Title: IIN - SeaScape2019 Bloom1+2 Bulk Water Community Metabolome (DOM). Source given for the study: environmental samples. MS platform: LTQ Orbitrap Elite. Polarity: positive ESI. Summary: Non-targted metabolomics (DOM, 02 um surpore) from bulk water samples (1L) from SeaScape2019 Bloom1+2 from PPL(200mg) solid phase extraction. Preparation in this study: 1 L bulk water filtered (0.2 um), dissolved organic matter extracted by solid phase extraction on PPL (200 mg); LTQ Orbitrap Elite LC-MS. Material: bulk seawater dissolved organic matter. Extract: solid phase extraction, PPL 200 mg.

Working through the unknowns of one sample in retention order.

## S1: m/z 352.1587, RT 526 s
159.065 100 C7H11O4+
275.112 13 C12H19O7+ loss of C2H7NO2
289.143 4
334.169 4
335.148 7
Call: Tentatively [2-acetyloxy-3-(2,3-diacetyloxypropoxy)propyl] acetate, CC(=O)OCC(COCC(COC(C)=O)OC(C)=O)OC(C)=O or a related isomer (C14H22O9, [M+NH4]+). Confidence 0.51.
Chance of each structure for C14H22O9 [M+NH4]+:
[2-acetyloxy-3-(2,3-diacetyloxypropoxy)propyl] acetate, CC(=O)OCC(COCC(COC(C)=O)OC(C)=O)OC(C)=O: 34%
CC(=O)OCC(COC(C)=O)OC(COC(C)=O)COC(C)=O: 17%
CC(=O)OCC(COC(C)=O)OCC(COC(C)=O)OC(C)=O: 7%
something else: 42%

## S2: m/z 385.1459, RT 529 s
121.065 2 C8H9O+
195.063 24 C8H12NaO4+
213.073 40 C8H14NaO5+
281.099 44 C12H18NaO6+
299.110 47 C12H20NaO7+ loss of C4H6O2
385.146 100 C16H26NaO9+ precursor
Call: [M+Na]+ of C16H26O9, probably CC(O)CC(=O)OC(C)CC(=O)OC(C)CC(=O)OC(C)CC(=O)O. Likely class: Carboxylic acids and derivatives. Confidence 0.78.
Chance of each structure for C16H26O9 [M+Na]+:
CC(O)CC(=O)OC(C)CC(=O)OC(C)CC(=O)OC(C)CC(=O)O: 78%
something else: 22%

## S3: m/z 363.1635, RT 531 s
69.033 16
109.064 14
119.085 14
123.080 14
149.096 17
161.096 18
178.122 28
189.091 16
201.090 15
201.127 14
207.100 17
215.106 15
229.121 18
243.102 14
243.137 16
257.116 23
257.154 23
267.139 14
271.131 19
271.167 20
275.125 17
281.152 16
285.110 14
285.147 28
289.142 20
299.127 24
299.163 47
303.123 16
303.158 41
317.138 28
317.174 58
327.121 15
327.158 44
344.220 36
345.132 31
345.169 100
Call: Composition C16H27O9+; not identified further. Another ion of the same compound would help confirm this.

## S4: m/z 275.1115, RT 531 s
57.033 6 C3H5O+
117.054 11 C5H9O3+
159.065 100 C7H11O4+
229.122 6
257.115 6
Call: Ion formula probably C12H19O7+. Confidence 0.57.
Chance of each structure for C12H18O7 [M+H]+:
2,3-diacetyloxypropyl 4-oxopentanoate, CC(=O)CCC(=O)OCC(COC(C)=O)OC(C)=O: 9%
CC(=O)CCC(=O)OC(COC(C)=O)COC(C)=O (in silico): 8%
something else: 83%

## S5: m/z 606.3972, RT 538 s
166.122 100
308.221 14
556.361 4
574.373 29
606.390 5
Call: Mass differences fit CH4O to 574.373. Formula candidates: C34H56NO8+ (96% of fragment height). Assuming C34H56NO8+: fragment formulas: 574.373 C33H52NO7+, 556.361 C33H50NO6+, 308.221 C18H30NO3+, 166.122 C10H16NO+. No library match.

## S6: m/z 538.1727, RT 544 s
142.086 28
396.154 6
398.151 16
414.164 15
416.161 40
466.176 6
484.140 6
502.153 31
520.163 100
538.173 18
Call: Mass differences fit H2O to 520.163, 2 H2O to 502.153. By mass alone: 142.086 C7H12NO2+. No confident formula. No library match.

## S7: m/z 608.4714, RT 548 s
114.091 5 C6H12NO+
166.122 9 C10H16NO+
196.169 5 C12H22NO+
209.164 12 C12H21N2O+
213.196 7 C12H25N2O+
228.159 4 C12H22NO3+
251.212 4 C15H27N2O+
265.191 3 C15H25N2O2+
308.269 3 C18H34N3O+
309.253 6 C18H33N2O2+
322.248 8 C18H32N3O2+
326.280 12 C18H36N3O2+
364.296 11 C21H38N3O2+
381.322 3 C21H41N4O2+
383.290 3 C21H39N2O4+
439.362 3 C24H47N4O3+
477.379 23 C27H49N4O3+
495.390 9 C27H51N4O4+
590.463 73 C33H60N5O4+ loss of H2O
608.473 100 C33H62N5O5+ precursor
Call: Ion C33H62N5O5+, likely [M+H]+ of C33H61N5O5; structure open. Confidence 0.76.

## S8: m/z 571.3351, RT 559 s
150.091 5 C9H12NO+
178.122 10 C11H16NO+
196.133 7 C11H18NO2+
250.180 5 C15H24NO2+
300.231 7 C20H30NO+
318.242 13 C20H32NO2+
450.299 12 C29H40NO3+
468.309 7 C29H42NO4+
485.336 7 C29H45N2O4+ loss of C3H2O3
509.336 21 C31H45N2O4+ loss of CH2O3
527.346 100 C31H47N2O5+ loss of CO2
571.333 5 C32H47N2O7+ precursor
Call: Ion C32H47N2O7+, likely [M+H]+ of C32H46N2O7; structure open. A better scan would help confirm this. Confidence 0.84.
